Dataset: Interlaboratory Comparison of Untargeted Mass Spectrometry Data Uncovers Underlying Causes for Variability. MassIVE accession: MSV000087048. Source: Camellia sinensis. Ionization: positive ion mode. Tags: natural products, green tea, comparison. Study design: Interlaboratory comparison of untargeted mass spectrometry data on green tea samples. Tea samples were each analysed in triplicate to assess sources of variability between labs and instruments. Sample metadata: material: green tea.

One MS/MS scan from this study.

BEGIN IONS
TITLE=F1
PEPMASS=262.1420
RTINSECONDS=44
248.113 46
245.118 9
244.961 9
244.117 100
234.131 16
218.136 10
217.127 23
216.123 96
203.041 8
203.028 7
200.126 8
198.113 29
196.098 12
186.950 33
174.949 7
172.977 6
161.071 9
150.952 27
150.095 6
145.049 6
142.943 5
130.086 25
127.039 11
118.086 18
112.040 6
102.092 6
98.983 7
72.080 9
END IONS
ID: Best ion formula, uncertain: C10H20N3O5+. A better scan would help confirm this.
